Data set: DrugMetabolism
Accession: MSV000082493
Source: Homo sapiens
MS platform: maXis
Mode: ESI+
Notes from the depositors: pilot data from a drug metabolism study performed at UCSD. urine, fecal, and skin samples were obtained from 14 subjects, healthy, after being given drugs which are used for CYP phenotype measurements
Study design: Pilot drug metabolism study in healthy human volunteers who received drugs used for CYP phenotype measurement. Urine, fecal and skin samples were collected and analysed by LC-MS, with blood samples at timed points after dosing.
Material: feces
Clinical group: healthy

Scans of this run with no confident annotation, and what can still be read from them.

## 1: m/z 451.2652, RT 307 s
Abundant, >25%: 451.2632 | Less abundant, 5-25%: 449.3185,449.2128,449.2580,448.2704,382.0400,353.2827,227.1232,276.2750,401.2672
Best ion formula, uncertain: C23H40NaO7+. This ion alone may not settle the call.

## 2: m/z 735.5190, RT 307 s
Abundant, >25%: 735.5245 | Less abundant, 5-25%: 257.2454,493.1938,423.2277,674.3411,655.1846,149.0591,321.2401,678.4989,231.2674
Best ion formula, uncertain: C37H76NaO12+. This ion alone may not settle the call.

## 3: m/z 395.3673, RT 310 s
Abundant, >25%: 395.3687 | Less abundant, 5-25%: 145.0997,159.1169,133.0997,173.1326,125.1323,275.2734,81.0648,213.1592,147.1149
Best ion formula, uncertain: C29H47+. Estimated probability 0.83.
Structure candidates, most likely first: Ikshusterol, CCC(CCC(C)C1CCC2C3C(O)C=C4CC(O)CCC4(C)C3CCC12C)C(C)C as [M+H-2H2O]+ (0.09); CCC(CCC(C)C1CCC2C3C=CC4=CC=CCC4(C)C3CCC12C)C(C)C as [M+H]+ (0.08); CCC(C=CC(C)C1CCC2C3CC=C4CC=CCC4(C)C3CCC12C)C(C)C as [M+H]+ (0.06); not listed (0.77)
Peak assignments: 125.1323 C9H17+; 133.0997 C10H13+; 145.0997 C11H13+; 147.1149 C11H15+; 159.1169 C12H15+; 173.1326 C13H17+; 275.2734 C20H35+; 395.3687 precursor

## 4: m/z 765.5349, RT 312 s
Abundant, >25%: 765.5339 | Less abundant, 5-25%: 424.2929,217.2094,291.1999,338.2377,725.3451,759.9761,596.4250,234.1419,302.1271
Best ion formula, uncertain: C42H79NaO8P+. This ion alone may not settle the call.

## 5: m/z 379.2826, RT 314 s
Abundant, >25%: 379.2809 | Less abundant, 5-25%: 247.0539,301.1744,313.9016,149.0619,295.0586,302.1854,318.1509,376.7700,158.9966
Best ion formula, uncertain: C23H39O4+. This scan alone may not settle the call.

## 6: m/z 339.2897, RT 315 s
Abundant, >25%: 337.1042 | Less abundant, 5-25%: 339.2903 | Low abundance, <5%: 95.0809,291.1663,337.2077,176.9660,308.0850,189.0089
Best ion formula, uncertain: C21H39O3+. This ion alone may not settle the call. Much of the strong signal is not assigned to this ion.

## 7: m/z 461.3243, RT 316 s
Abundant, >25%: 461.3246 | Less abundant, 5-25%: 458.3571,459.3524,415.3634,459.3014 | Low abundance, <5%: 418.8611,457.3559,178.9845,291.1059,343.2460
Best ion formula, uncertain: C28H45O5+. This scan alone may not settle the call.

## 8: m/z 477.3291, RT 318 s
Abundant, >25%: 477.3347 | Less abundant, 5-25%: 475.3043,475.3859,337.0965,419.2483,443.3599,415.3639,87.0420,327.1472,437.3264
Best ion formula, uncertain: C30H46NaO3+. This ion alone may not settle the call.

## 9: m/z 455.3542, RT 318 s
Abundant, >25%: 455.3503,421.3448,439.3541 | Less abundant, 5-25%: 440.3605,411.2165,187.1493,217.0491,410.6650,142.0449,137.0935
Best ion formula, uncertain: C30H47O3+.

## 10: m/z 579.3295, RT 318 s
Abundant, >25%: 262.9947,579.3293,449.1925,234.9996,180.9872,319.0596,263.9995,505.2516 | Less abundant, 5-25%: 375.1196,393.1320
Best ion formula, uncertain: C28H52O10P+. Estimated probability 0.67.
Peak assignments: 180.9872 C4H6O6P+; 393.1320 C16H26O9P+; 449.1925 C20H34O9P+; 505.2516 C24H42O9P+ loss of C4H10O; 579.3293 precursor

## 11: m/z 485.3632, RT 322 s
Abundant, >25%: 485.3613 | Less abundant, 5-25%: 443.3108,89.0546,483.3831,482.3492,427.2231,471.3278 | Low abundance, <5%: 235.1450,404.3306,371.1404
Composition C29H50NaO4+; not identified further. This ion alone may not settle the call.

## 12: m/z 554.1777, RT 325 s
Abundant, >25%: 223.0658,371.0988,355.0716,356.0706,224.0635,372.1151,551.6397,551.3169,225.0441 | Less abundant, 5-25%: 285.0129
Likely siloxane background ion. This scan alone may not settle the call. Estimated probability 0.91.

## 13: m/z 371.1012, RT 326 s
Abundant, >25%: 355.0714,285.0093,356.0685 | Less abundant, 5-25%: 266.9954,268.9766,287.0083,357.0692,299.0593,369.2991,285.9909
Likely siloxane background ion. Estimated probability 0.95.

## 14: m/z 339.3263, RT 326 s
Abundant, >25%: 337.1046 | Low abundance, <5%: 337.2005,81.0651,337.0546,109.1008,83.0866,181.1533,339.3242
Composition C22H43O2+; not identified further. This scan alone may not settle the call. Much of the strong signal is not assigned to this ion.

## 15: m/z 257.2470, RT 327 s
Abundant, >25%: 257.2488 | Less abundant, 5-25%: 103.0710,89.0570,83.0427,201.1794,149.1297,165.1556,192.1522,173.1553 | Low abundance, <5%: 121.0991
Best ion formula, uncertain: C16H33O2+.
